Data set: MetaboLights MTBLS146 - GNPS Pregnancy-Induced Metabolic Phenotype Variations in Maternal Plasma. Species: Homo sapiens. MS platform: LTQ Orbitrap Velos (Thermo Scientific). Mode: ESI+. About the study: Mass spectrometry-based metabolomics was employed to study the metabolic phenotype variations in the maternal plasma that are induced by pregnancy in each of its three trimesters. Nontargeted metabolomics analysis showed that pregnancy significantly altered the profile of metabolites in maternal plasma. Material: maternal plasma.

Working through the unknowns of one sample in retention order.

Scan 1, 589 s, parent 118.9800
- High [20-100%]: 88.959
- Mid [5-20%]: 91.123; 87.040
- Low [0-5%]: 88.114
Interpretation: Likely inorganic or metal-containing ion. A better scan would help confirm this.

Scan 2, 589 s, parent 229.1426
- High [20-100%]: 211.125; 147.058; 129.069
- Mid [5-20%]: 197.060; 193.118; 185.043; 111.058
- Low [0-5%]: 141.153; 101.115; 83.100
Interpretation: Tentative composition C12H21O4+. A better scan would help confirm this. Much of the strong signal is not assigned to this ion.

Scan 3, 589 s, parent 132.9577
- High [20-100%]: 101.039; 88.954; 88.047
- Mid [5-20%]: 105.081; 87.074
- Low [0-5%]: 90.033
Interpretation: Likely inorganic or metal-containing ion. A better scan would help confirm this.

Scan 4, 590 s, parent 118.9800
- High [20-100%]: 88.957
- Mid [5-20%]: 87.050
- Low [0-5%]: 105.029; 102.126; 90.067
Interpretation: Likely inorganic or metal-containing ion. A better scan would help confirm this.

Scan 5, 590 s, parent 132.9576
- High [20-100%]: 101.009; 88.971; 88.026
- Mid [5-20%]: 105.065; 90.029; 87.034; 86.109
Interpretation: Likely inorganic or metal-containing ion. A better scan would help confirm this.

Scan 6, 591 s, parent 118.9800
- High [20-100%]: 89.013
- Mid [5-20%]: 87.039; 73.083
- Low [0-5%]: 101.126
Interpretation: Likely inorganic or metal-containing ion. A better scan would help confirm this.

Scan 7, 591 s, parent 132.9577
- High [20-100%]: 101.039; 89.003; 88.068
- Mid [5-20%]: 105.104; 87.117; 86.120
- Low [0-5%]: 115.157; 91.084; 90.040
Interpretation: Likely inorganic or metal-containing ion. A better scan would help confirm this.

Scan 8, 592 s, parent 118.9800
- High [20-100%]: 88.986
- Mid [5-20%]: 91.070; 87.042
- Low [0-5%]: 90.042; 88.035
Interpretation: Likely inorganic or metal-containing ion. A better scan would help confirm this.

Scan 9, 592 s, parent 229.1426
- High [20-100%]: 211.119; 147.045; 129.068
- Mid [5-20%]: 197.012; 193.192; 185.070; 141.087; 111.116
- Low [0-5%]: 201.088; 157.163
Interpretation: Tentative composition C12H21O4+. A better scan would help confirm this. Much of the strong signal is not assigned to this ion.

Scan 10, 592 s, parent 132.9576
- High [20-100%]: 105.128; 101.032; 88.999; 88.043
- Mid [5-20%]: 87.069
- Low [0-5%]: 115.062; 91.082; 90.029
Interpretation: Likely inorganic or metal-containing ion. A better scan would help confirm this.

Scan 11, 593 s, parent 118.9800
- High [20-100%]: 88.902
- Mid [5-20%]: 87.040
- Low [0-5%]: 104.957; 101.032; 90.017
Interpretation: Likely inorganic or metal-containing ion. A better scan would help confirm this.

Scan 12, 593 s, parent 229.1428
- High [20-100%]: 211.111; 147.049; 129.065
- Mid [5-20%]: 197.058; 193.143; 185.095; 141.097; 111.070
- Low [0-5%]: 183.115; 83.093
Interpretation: Tentative composition C12H21O4+. A better scan would help confirm this. Much of the strong signal is not assigned to this ion.

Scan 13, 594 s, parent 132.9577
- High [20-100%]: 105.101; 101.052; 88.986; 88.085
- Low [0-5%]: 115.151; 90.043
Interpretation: Likely inorganic or metal-containing ion. A better scan would help confirm this.

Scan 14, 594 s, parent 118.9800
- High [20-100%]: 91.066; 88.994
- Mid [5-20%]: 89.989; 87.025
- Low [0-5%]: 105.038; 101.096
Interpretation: Likely inorganic or metal-containing ion. A better scan would help confirm this.

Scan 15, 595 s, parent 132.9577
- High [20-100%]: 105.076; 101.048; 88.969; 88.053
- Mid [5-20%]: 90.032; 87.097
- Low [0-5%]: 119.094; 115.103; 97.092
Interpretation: Likely inorganic or metal-containing ion. A better scan would help confirm this.

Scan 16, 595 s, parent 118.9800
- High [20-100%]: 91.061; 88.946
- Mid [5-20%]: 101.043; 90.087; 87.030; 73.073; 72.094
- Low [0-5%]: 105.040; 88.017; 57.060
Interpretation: Likely inorganic or metal-containing ion. A better scan would help confirm this.

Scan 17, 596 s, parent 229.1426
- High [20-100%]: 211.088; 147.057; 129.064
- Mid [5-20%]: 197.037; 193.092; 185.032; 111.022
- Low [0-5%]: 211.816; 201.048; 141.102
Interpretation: The ion is C12H21O4+. A better scan would help confirm this. Much of the strong signal is not assigned to this ion.

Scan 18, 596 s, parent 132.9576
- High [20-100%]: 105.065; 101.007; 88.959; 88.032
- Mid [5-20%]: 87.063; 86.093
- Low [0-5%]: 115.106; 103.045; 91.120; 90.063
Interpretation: Likely inorganic or metal-containing ion. A better scan would help confirm this.

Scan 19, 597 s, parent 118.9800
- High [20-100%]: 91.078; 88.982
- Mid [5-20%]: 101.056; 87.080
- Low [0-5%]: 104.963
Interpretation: Likely inorganic or metal-containing ion. A better scan would help confirm this.

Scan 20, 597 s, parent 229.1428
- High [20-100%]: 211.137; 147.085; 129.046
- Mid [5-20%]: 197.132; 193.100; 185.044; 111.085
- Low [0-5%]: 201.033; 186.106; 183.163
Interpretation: Tentative composition C12H21O4+. A better scan would help confirm this. Much of the strong signal is not assigned to this ion.

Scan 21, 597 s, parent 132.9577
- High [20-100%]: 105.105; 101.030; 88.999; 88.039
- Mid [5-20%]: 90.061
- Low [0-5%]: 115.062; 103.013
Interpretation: Likely inorganic or metal-containing ion. A better scan would help confirm this.

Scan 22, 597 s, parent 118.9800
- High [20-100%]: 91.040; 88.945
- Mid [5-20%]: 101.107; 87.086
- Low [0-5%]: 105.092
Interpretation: Likely inorganic or metal-containing ion. A better scan would help confirm this.

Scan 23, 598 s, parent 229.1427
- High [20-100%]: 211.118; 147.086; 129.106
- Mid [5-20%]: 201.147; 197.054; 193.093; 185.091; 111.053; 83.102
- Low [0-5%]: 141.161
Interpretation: Tentative composition C12H21O4+. A better scan would help confirm this. Much of the strong signal is not assigned to this ion.

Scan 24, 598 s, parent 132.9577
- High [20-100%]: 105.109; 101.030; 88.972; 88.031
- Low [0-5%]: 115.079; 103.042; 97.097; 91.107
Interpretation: Likely inorganic or metal-containing ion. A better scan would help confirm this.

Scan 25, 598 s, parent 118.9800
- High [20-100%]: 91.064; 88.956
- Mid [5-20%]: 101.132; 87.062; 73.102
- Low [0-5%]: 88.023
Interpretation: Likely inorganic or metal-containing ion. A better scan would help confirm this.

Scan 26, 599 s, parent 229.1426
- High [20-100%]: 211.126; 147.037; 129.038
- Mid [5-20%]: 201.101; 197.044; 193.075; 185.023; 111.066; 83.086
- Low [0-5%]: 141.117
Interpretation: Tentative composition C12H21O4+. A better scan would help confirm this. Much of the strong signal is not assigned to this ion.

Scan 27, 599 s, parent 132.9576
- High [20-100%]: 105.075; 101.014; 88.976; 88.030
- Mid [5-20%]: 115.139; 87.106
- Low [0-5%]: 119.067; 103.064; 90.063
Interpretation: Likely inorganic or metal-containing ion. A better scan would help confirm this.

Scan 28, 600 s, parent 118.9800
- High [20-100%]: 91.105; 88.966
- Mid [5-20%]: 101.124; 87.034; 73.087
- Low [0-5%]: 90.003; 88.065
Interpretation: Likely inorganic or metal-containing ion. A better scan would help confirm this.

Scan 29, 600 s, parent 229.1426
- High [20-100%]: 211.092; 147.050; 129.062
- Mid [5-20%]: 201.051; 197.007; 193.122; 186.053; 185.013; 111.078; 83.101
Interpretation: Tentative composition C12H21O4+. A better scan would help confirm this. Much of the strong signal is not assigned to this ion.

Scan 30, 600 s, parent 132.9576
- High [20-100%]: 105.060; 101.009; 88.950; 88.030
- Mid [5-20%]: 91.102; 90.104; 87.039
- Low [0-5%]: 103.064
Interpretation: Likely inorganic or metal-containing ion. A better scan would help confirm this.

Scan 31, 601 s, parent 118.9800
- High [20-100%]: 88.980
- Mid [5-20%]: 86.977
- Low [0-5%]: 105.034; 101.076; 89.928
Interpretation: Likely inorganic or metal-containing ion.

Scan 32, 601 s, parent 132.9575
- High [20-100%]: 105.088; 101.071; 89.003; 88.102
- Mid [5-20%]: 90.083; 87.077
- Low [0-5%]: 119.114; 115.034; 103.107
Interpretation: Likely inorganic or metal-containing ion. A better scan would help confirm this.

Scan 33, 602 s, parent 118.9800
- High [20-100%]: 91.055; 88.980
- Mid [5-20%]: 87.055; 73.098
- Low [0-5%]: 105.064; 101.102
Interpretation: Likely inorganic or metal-containing ion. A better scan would help confirm this.

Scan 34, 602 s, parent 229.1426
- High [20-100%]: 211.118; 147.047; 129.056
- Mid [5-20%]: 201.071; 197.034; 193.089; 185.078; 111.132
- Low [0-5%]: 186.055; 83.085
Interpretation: Tentative composition C12H21O4+. A better scan would help confirm this. Much of the strong signal is not assigned to this ion.
